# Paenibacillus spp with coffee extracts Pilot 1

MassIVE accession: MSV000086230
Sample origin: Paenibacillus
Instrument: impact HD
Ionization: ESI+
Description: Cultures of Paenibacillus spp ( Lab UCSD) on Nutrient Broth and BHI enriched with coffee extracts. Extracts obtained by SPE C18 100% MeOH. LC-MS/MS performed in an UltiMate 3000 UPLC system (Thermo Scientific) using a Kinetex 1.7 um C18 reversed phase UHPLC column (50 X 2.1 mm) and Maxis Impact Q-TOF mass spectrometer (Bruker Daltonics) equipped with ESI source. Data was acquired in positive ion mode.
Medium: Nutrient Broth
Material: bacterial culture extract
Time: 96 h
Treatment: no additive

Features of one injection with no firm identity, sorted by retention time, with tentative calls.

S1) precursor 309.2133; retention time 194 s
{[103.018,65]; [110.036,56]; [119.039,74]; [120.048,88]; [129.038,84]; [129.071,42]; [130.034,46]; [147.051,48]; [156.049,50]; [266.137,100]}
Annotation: Formula: undetermined. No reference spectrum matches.

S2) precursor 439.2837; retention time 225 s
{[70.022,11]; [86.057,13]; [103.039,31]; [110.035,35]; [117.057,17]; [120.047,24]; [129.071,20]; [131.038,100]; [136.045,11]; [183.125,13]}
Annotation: Small ions: 129.071 C10H9+, 103.039 C4H7O3+. Formula: undetermined. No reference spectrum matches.

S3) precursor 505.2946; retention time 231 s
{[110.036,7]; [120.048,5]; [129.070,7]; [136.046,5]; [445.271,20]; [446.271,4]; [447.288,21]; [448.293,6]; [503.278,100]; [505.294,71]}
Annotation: Losses from the precursor: C2H4O2 to 445.271. Small ions: 129.070 C10H9+. Formula: undetermined. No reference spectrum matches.

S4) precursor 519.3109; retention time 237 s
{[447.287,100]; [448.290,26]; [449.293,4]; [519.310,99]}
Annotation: Best ion formula, uncertain: C31H44NaO5+. A better scan would help confirm this. Confidence 0.62.
Assigned peaks: 519.310 = C31H44NaO5+ (precursor); 447.287 = C28H40NaO3+ (C3H4O2 lost)

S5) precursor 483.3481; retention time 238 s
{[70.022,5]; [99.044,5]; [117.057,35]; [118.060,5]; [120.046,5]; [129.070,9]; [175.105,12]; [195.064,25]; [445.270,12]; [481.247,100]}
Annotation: Best ion formula, uncertain: C31H47O4+. A better scan would help confirm this. Some main peaks are unassigned, so the spectrum may be mixed.

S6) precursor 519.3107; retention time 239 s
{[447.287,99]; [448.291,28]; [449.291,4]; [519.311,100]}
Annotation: Best ion formula, uncertain: C31H44NaO5+. A better scan would help confirm this. Confidence 0.62.
Assigned peaks: 519.311 = C31H44NaO5+ (precursor); 447.287 = C28H40NaO3+ (C3H4O2 lost)

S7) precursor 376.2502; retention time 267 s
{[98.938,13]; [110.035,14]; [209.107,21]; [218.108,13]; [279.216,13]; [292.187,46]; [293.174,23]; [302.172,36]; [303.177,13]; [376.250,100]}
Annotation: Small ions: 110.035 C4H4N3O+. Formula: undetermined. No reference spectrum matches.

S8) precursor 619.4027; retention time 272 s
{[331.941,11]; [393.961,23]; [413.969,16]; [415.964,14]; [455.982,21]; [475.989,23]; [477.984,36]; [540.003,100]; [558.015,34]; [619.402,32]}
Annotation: Best ion formula, uncertain: C39H55O6+. This spectrum alone may not be enough to confirm it. Some main peaks are unassigned, so the spectrum may be mixed.

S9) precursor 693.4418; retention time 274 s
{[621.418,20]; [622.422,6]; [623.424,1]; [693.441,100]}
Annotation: [M+Na]+ of C33H66O13; probably CCCCCCCCCCOCCOCCOCCOCCOCCOCCOCCOCCOCCOCCOCCC(=O)O or a near isomer. Confidence 0.71.

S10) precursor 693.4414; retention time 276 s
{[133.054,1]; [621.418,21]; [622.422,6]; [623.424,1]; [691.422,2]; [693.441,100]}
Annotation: [M+Na]+ of C33H66O13; probably CCCCCCCCCCOCCOCCOCCOCCOCCOCCOCCOCCOCCOCCOCCC(=O)O or a near isomer. Confidence 0.71.

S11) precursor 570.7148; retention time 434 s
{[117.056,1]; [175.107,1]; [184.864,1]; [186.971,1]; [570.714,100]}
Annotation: Reads as inorganic or metal-containing ion. A better scan would help confirm this. Confidence 0.78.

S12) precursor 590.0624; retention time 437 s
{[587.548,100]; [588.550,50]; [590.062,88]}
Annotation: Reads as inorganic or metal-containing ion. Confidence 0.80.

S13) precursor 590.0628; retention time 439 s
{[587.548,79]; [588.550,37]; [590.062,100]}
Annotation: Reads as inorganic or metal-containing ion. Confidence 0.80.

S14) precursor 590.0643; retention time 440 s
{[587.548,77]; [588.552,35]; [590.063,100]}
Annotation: Reads as inorganic or metal-containing ion. Confidence 0.80.

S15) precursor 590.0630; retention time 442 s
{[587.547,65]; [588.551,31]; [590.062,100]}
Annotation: Reads as inorganic or metal-containing ion. Confidence 0.80.

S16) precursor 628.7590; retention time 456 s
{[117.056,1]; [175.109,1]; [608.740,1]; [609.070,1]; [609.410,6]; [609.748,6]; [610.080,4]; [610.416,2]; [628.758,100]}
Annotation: Reads as inorganic or metal-containing ion. A better scan would help confirm this. Confidence 0.78.

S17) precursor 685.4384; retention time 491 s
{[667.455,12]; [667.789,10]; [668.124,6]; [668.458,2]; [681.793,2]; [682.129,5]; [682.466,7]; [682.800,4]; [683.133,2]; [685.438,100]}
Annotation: Best ion formula, uncertain: C42H63NaO4P+. Another ion of the same compound would help confirm this.

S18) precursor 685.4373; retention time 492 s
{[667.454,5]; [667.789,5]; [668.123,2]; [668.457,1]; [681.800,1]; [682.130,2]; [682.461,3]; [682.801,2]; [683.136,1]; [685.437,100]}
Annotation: The ion is C42H63NaO4P+. Another ion of the same compound would help confirm this.

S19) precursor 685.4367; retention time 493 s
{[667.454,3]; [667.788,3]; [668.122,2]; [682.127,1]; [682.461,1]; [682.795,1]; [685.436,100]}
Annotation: The ion is C42H63NaO4P+. Another ion of the same compound would help confirm this.

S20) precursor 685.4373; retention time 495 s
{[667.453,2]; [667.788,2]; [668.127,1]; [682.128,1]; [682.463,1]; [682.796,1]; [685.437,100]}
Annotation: The ion is C42H63NaO4P+. Another ion of the same compound would help confirm this.

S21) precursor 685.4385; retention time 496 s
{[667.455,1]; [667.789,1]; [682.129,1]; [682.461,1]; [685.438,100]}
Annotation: The ion is C42H63NaO4P+. Another ion of the same compound would help confirm this.

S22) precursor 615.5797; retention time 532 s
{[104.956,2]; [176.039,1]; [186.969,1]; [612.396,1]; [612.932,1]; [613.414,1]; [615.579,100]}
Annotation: Reads as inorganic or metal-containing ion. Confidence 0.80.

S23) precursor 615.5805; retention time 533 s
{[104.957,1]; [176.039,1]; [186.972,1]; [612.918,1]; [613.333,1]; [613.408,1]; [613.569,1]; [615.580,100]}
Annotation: Reads as inorganic or metal-containing ion. Confidence 0.65.

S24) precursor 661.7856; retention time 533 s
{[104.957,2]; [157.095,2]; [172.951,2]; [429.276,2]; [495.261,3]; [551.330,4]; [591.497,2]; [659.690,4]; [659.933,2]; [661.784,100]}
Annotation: Reads as inorganic or metal-containing ion. A better scan would help confirm this. Confidence 0.77.

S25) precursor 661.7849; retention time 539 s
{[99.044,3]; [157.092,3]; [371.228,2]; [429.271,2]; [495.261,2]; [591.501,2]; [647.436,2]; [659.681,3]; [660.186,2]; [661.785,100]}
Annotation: Reads as inorganic or metal-containing ion. A better scan would help confirm this. Confidence 0.78.

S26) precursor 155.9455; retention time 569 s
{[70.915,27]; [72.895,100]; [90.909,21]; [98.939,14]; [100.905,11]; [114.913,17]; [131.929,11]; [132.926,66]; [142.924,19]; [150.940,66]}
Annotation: Reads as inorganic or metal-containing ion. Confidence 0.80.

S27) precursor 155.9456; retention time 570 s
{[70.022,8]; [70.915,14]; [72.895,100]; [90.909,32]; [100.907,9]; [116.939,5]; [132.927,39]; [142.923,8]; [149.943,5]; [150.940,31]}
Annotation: Reads as inorganic or metal-containing ion. Confidence 0.80.

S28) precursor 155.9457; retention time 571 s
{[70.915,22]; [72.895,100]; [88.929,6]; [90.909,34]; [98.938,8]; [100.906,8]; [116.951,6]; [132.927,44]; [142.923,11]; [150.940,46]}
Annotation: Reads as inorganic or metal-containing ion. Confidence 0.80.

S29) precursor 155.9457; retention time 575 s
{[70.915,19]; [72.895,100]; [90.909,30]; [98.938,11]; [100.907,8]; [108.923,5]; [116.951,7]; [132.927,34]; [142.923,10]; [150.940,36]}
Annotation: Reads as inorganic or metal-containing ion. Confidence 0.80.

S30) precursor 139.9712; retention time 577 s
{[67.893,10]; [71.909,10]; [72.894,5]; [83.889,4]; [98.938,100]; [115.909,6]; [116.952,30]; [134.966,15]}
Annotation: Reads as inorganic or metal-containing ion. Confidence 0.80.

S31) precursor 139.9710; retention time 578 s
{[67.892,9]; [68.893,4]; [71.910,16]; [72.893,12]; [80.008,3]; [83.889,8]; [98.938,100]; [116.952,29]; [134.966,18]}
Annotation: Reads as inorganic or metal-containing ion. Confidence 0.80.

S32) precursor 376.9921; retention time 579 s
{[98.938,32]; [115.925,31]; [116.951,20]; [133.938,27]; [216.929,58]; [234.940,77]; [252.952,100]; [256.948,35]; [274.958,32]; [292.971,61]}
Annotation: Reads as inorganic or metal-containing ion. Confidence 0.80.

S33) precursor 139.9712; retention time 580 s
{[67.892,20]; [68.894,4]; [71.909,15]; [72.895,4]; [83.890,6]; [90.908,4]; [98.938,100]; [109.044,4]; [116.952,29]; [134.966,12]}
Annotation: Reads as inorganic or metal-containing ion. Confidence 0.80.

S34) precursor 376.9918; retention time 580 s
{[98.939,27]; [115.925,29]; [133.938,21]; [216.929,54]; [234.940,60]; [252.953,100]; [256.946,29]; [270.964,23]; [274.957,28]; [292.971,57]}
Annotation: Reads as inorganic or metal-containing ion. Confidence 0.80.
